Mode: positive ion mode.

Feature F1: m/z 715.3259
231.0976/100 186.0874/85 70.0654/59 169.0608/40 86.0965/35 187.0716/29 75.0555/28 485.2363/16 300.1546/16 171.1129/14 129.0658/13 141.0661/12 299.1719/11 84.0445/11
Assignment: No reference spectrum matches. No confident formula. Fragments with one fitting formula: 171.1129 C8H15N2O2+, 169.0608 C7H9N2O3+, 141.0661 C6H9N2O2+, 129.0658 C5H9N2O2+, 86.0965 C5H12N+, 84.0445 C4H6NO+, 75.0555 C2H7N2O+, 70.0654 C4H8N+. Observed at 1.4 min.

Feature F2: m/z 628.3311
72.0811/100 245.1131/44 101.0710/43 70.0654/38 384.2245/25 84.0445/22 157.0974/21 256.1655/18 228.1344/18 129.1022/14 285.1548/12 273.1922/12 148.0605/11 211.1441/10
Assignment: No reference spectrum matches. No confident formula. Fragments with one fitting formula: 157.0974 C7H13N2O2+, 129.1022 C6H13N2O+, 101.0710 C4H9N2O+, 84.0445 C4H6NO+, 72.0811 C4H10N+, 70.0654 C4H8N+. Observed at 1.4 min.

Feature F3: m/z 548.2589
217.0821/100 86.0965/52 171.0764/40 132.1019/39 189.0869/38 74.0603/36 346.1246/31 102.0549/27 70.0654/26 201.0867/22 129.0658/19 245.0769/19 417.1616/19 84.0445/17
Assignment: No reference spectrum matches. No confident formula. Fragments with one fitting formula: 171.0764 C7H11N2O3+, 132.1019 C6H14NO2+, 129.0658 C5H9N2O2+, 102.0549 C4H8NO2+, 86.0965 C5H12N+, 84.0445 C4H6NO+, 74.0603 C3H8NO+, 70.0654 C4H8N+. Observed at 1.5 min.

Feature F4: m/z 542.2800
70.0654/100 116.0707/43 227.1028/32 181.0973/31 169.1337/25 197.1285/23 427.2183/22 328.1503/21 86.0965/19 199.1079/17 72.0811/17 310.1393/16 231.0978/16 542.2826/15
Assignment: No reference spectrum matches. No confident formula. Fragments with one fitting formula: 169.1337 C9H17N2O+, 116.0707 C5H10NO2+, 86.0965 C5H12N+, 72.0811 C4H10N+, 70.0654 C4H8N+. Observed at 1.5 min.

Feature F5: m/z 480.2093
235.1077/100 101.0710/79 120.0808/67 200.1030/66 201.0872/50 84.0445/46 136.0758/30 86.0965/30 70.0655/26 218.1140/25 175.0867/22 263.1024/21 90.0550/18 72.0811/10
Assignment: Ion formula probably C21H30N5O8+. Observed at 1.5 min.
Annotated peaks: 70.0655: C4H8N+; 72.0811: C4H10N+; 84.0445: C4H6NO+; 86.0965: C5H12N+; 90.0550: C3H8NO2+; 101.0710: C4H9N2O+; 120.0808: C8H10N+; 136.0758: C8H10NO+; 175.0867: C10H11N2O+; 200.1030: C8H14N3O3+; 201.0872: C8H13N2O4+; 218.1140: C8H16N3O4+; 235.1077: C12H15N2O3+; 263.1024: C13H15N2O4+

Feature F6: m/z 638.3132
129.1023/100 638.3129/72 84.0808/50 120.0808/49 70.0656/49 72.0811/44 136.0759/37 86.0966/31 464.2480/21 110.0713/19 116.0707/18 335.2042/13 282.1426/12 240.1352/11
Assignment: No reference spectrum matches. Ranked ion formulas (unconfirmed): C27H48N3O14+ 0.56. Under C27H48N3O14+: main product ions: 464.2480 C21H38NO10+, 240.1352 C11H18N3O3+, 136.0759 C8H10NO+, 129.1023 C6H13N2O+, 120.0808 C8H10N+, 116.0707 C5H10NO2+, 110.0713 C5H8N3+, 86.0966 C5H12N+, 84.0808 C5H10N+, 72.0811 C4H10N+, 70.0656 C4H8N+. Observed at 1.5 min.

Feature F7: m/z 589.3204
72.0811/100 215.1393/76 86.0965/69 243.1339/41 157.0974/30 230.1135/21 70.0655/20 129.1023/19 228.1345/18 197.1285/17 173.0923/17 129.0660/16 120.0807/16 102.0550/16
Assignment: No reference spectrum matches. No confident formula. Fragments with one fitting formula: 173.0923 C7H13N2O3+, 157.0974 C7H13N2O2+, 129.1023 C6H13N2O+, 129.0660 C5H9N2O2+, 120.0807 C8H10N+, 102.0550 C4H8NO2+, 86.0965 C5H12N+, 72.0811 C4H10N+, 70.0655 C4H8N+. Observed at 1.5 min.

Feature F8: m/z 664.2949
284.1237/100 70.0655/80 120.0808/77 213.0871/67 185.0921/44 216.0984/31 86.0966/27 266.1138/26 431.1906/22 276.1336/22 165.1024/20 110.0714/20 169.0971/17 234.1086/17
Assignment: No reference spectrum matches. No confident formula. Fragments with one fitting formula: 165.1024 C9H13N2O+, 120.0808 C8H10N+, 110.0714 C5H8N3+, 86.0966 C5H12N+, 70.0655 C4H8N+. Observed at 1.6 min.

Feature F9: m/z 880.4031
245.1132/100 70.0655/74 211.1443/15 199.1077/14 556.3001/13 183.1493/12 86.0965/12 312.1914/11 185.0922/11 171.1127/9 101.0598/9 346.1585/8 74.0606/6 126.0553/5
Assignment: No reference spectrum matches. No confident formula. Mass differences fit C12H20O10 to 556.3001. Fragments with one fitting formula: 101.0598 C5H9O2+, 86.0965 C5H12N+, 74.0606 C3H8NO+, 70.0655 C4H8N+. Observed at 1.6 min.

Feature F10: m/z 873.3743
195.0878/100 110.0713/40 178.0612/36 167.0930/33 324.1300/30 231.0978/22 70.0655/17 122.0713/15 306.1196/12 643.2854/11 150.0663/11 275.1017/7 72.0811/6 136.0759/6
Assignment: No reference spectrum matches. No confident formula. Fragments with one fitting formula: 136.0759 C8H10NO+, 122.0713 C6H8N3+, 110.0713 C5H8N3+, 72.0811 C4H10N+, 70.0655 C4H8N+. Observed at 1.6 min.

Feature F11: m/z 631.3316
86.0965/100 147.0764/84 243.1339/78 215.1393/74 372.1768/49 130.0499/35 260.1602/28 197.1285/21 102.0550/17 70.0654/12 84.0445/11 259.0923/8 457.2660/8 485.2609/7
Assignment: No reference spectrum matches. No confident formula. Fragments with one fitting formula: 147.0764 C5H11N2O3+, 130.0499 C5H8NO3+, 102.0550 C4H8NO2+, 86.0965 C5H12N+, 84.0445 C4H6NO+, 70.0654 C4H8N+. Observed at 1.7 min.

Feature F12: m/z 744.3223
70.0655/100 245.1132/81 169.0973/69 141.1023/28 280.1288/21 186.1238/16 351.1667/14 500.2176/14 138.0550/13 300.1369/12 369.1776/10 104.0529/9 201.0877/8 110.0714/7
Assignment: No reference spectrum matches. No confident formula. Fragments with one fitting formula: 169.0973 C8H13N2O2+, 141.1023 C7H13N2O+, 138.0550 C7H8NO2+, 110.0714 C5H8N3+, 70.0655 C4H8N+. Observed at 1.7 min.

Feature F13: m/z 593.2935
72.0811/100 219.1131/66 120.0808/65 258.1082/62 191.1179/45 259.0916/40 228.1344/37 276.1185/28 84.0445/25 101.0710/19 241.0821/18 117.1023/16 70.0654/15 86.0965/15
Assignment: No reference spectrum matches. No confident formula. Fragments with one fitting formula: 120.0808 C8H10N+, 117.1023 C5H13N2O+, 101.0710 C4H9N2O+, 86.0965 C5H12N+, 84.0445 C4H6NO+, 72.0811 C4H10N+, 70.0654 C4H8N+. Observed at 1.8 min.

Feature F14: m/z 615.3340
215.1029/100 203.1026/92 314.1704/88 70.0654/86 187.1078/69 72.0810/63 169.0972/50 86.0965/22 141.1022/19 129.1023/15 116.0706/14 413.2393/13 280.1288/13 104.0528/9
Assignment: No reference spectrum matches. Ranked ion formulas (unconfirmed): C27H47N6O10+ 0.09. Fragments with one fitting formula: 169.0972 C8H13N2O2+, 141.1022 C7H13N2O+, 129.1023 C6H13N2O+, 116.0706 C5H10NO2+, 86.0965 C5H12N+, 72.0810 C4H10N+, 70.0654 C4H8N+. Observed at 1.8 min.

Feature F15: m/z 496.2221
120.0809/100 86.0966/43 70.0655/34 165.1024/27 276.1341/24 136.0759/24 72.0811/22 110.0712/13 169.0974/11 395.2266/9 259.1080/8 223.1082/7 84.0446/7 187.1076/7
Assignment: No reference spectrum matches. Ranked ion formulas (unconfirmed): C30H30N3O4+ 0.19; C22H34N5O6S+ 0.10. Fragments with one fitting formula: 169.0974 C8H13N2O2+, 165.1024 C9H13N2O+, 136.0759 C8H10NO+, 120.0809 C8H10N+, 110.0712 C5H8N3+, 86.0966 C5H12N+, 84.0446 C4H6NO+, 72.0811 C4H10N+, 70.0655 C4H8N+. Observed at 1.8 min.

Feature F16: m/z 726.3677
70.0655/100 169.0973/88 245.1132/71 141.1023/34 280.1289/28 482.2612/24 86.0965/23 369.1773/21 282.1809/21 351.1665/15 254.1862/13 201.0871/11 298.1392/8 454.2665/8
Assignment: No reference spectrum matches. No confident formula. Fragments with one fitting formula: 169.0973 C8H13N2O2+, 141.1023 C7H13N2O+, 86.0965 C5H12N+, 70.0655 C4H8N+. Observed at 1.8 min.

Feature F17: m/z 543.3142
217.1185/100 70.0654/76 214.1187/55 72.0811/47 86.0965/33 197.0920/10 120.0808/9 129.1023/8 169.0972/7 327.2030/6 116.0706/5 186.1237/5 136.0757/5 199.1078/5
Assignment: Ion C24H43N6O8+, likely [M+H]+ of C24H42N6O8; structure open. Observed at 1.8 min.
Annotated peaks: 70.0654: C4H8N+; 72.0811: C4H10N+; 86.0965: C5H12N+; 116.0706: C5H10NO2+; 120.0808: C8H10N+; 129.1023: C6H13N2O+; 136.0757: C8H10NO+; 169.0972: C8H13N2O2+; 186.1237: C8H16N3O2+; 197.0920: C9H13N2O3+; 199.1078: C9H15N2O3+; 214.1187: C9H16N3O3+; 217.1185: C9H17N2O4+

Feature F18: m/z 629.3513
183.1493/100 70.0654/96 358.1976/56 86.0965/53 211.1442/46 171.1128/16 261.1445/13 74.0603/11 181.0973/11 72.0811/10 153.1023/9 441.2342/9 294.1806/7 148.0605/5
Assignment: [M+H]+ of C28H48N6O10; a weak lead is CCC(C)C(NC(=O)CNC(=O)C(CC(C)C)NC(=O)C(N)C(C)O)C(=O)N1CCCC1C(=O)NC(CCC(=O)O)C(=O)O or something close to it. Observed at 1.9 min.
Annotated peaks: 70.0654: C4H8N+; 72.0811: C4H10N+; 74.0603: C3H8NO+; 86.0965: C5H12N+; 148.0605: C5H10NO4+; 153.1023: C8H13N2O+; 171.1128: C8H15N2O2+; 181.0973: C9H13N2O2+; 183.1493: C10H19N2O+; 211.1442: C11H19N2O2+; 261.1445: C11H21N2O5+; 294.1806: C15H24N3O3+; 358.1976: C16H28N3O6+; 441.2342: C20H33N4O7+

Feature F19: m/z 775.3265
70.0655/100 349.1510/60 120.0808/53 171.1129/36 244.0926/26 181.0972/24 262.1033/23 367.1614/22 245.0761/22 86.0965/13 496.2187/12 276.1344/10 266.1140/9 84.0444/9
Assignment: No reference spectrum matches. No confident formula. Fragments with one fitting formula: 171.1129 C8H15N2O2+, 120.0808 C8H10N+, 86.0965 C5H12N+, 84.0444 C4H6NO+, 70.0655 C4H8N+. Observed at 1.9 min.

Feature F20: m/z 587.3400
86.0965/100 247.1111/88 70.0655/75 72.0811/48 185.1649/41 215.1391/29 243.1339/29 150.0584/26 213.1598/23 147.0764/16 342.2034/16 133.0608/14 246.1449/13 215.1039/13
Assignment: Ion formula probably C26H47N6O9+. Observed at 1.9 min.
Annotated peaks: 70.0655: C4H8N+; 72.0811: C4H10N+; 86.0965: C5H12N+; 133.0608: C4H9N2O3+; 147.0764: C5H11N2O3+; 185.1649: C10H21N2O+; 213.1598: C11H21N2O2+; 215.1039: C10H11N6+; 215.1391: C10H19N2O3+; 243.1339: C11H19N2O4+; 246.1449: C10H20N3O4+; 247.1111: C18H15O+; 342.2034: C16H28N3O5+

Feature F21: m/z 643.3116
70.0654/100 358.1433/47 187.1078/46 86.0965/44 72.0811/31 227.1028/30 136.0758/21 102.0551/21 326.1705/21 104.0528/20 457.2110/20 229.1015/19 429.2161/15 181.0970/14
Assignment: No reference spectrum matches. No confident formula. Fragments with one fitting formula: 136.0758 C8H10NO+, 102.0551 C4H8NO2+, 86.0965 C5H12N+, 72.0811 C4H10N+, 70.0654 C4H8N+. Observed at 1.9 min.

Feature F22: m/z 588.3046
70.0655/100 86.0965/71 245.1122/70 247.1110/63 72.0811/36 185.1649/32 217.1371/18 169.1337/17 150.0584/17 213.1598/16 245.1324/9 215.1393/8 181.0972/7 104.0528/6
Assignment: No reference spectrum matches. No confident formula. Fragments with one fitting formula: 169.1337 C9H17N2O+, 86.0965 C5H12N+, 72.0811 C4H10N+, 70.0655 C4H8N+. Observed at 1.9 min.

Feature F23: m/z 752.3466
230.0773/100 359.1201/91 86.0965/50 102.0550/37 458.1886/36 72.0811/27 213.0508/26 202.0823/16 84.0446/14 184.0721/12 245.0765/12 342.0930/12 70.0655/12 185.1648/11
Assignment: Ion C33H50N7O13+, likely [M+H]+ of C33H49N7O13; structure open. Observed at 2.0 min.
Candidates for C33H49N7O13 [M+H]+, with the chance of each: 0.11 CCC(C)C(NC(=O)C(CCC(=O)O)NC(=O)C(CC(N)=O)NC(=O)C(N)CC(=O)O)C(=O)NC(Cc1ccc(O)cc1)C(=O)NC(C(=O)O)C(C)C (in silico); 0.03 CCC(C)C(NC(=O)C(N)Cc1ccc(O)cc1)C(=O)NC(CC(N)=O)C(=O)NC(CC(=O)O)C(=O)NC(CC(=O)O)C(=O)NC(CC(C)C)C(=O)O (in silico); 0.86 none of these
Annotated peaks: 70.0655: C4H8N+; 72.0811: C4H10N+; 84.0446: C4H6NO+; 86.0965: C5H12N+; 102.0550: C4H8NO2+; 184.0721: C7H10N3O3+; 185.1648: C10H21N2O+; 202.0823: C7H12N3O4+; 213.0508: C8H9N2O5+; 230.0773: C8H12N3O5+; 245.0765: C9H13N2O6+

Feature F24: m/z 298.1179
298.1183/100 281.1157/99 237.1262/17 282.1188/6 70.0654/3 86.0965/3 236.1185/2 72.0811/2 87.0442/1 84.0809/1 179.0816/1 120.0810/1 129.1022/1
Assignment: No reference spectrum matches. Ranked ion formulas (unconfirmed): C16H16N3O3+ 0.77. Top candidate: [M+H]+ of C16H15N3O3. Observed at 2.0 min.

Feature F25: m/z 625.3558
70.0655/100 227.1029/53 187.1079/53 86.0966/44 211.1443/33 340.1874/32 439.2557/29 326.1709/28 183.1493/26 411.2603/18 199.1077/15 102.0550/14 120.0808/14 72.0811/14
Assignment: Ion formula probably C29H49N6O9+. Observed at 2.0 min.
Annotated peaks: 70.0655: C4H8N+; 72.0811: C4H10N+; 86.0966: C5H12N+; 102.0550: C4H8NO2+; 120.0808: C8H10N+; 183.1493: C10H19N2O+; 187.1079: C8H15N2O3+; 199.1077: C9H15N2O3+; 211.1443: C11H19N2O2+; 227.1029: C10H15N2O4+; 326.1709: C15H24N3O5+; 340.1874: C16H26N3O5+; 439.2557: C21H35N4O6+

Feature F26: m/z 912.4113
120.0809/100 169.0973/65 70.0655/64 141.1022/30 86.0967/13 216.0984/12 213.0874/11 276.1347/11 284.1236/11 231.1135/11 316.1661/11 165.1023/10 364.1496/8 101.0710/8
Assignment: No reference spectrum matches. No confident formula. Fragments with one fitting formula: 169.0973 C8H13N2O2+, 165.1023 C9H13N2O+, 141.1022 C7H13N2O+, 120.0809 C8H10N+, 101.0710 C4H9N2O+, 86.0967 C5H12N+, 70.0655 C4H8N+. Observed at 2.0 min.

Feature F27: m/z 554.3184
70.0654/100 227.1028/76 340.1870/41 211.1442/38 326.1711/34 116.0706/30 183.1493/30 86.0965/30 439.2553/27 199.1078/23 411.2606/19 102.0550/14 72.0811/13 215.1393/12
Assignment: Ion C26H44N5O8+, likely [M+H]+ of C26H43N5O8; structure open. Observed at 2.0 min.
Candidates for C26H43N5O8 [M+H]+, with the chance of each: 0.05 CC(C)CC(NC(=O)C1CCCN1)C(=O)NC(CCC(=O)O)C(=O)NC(C(=O)N1CCCC1C(=O)O)C(C)C (in silico); 0.04 CCC(C)C(NC(=O)C1CCCN1)C(=O)NC(CCC(=O)O)C(=O)NC(C(=O)N1CCCC1C(=O)O)C(C)C (in silico); 0.03 CC(C)CC(NC(=O)C1CCCN1C(=O)C(NC(=O)C1CCCN1C(=O)C(N)CCC(=O)O)C(C)C)C(=O)O; 0.03 CC(C)CC(NC(=O)C(NC(=O)C(CCC(=O)O)NC(=O)C1CCCN1)C(C)C)C(=O)N1CCCC1C(=O)O (in silico); 0.85 none of these
Annotated peaks: 70.0654: C4H8N+; 72.0811: C4H10N+; 86.0965: C5H12N+; 102.0550: C4H8NO2+; 116.0706: C5H10NO2+; 183.1493: C10H19N2O+; 199.1078: C9H15N2O3+; 211.1442: C11H19N2O2+; 215.1393: C10H19N2O3+; 227.1028: C10H15N2O4+; 326.1711: C15H24N3O5+; 340.1870: C16H26N3O5+; 411.2606: C20H35N4O5+; 439.2553: C21H35N4O6+

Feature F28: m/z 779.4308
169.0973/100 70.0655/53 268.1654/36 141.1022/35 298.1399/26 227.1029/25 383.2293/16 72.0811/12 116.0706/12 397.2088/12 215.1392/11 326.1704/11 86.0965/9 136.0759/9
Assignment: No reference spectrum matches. No confident formula. Fragments with one fitting formula: 169.0973 C8H13N2O2+, 141.1022 C7H13N2O+, 136.0759 C8H10NO+, 116.0706 C5H10NO2+, 86.0965 C5H12N+, 72.0811 C4H10N+, 70.0655 C4H8N+. Observed at 2.1 min.

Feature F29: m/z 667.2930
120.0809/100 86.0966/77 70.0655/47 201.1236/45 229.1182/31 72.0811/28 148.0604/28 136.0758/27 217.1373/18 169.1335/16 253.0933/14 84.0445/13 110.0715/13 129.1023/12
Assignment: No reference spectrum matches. No confident formula. Fragments with one fitting formula: 169.1335 C9H17N2O+, 136.0758 C8H10NO+, 129.1023 C6H13N2O+, 120.0809 C8H10N+, 110.0715 C5H8N3+, 86.0966 C5H12N+, 84.0445 C4H6NO+, 72.0811 C4H10N+, 70.0655 C4H8N+. Observed at 2.1 min.

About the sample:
Source given for the study: environmental samples
Acquired on: Q Exactive
Preparation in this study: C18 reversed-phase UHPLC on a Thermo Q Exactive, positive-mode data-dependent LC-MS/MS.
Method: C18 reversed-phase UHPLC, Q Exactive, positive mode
Study: EMP 500 Metabolomics
Accession: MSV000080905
